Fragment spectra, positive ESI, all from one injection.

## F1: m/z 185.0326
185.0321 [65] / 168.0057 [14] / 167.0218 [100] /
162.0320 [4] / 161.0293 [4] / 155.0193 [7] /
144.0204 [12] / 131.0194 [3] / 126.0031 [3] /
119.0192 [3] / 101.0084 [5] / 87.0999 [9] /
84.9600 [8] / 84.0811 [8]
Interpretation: Likely Glutamine, NC(=O)CCC(N)C(=O)O (C5H10N2O3, [M+K]+). Another ion of the same compound would help confirm this. Confidence 0.87. Elutes at 38 s.
Peak assignments: m/z 167.0218 C5H8KN2O2+; m/z 168.0057 C5H7KNO3+; m/z 185.0321 precursor

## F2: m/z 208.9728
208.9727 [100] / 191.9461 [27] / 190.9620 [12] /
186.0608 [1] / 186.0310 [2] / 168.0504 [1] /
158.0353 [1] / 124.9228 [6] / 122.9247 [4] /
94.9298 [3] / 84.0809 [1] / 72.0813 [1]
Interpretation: Likely inorganic or metal-containing ion. Confidence 0.80. Elutes at 38 s.

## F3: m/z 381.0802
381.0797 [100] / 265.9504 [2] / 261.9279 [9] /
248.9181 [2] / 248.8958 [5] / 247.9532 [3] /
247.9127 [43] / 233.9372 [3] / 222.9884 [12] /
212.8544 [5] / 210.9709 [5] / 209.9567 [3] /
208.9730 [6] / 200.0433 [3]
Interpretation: Likely inorganic or metal-containing ion. Confidence 0.65. Elutes at 38 s.

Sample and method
Instrument: Q Exactive
Extract: methanol-water 1:1
Material: Tomato
Method: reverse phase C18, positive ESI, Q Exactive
Dataset: Burger ingredients common human diet
MassIVE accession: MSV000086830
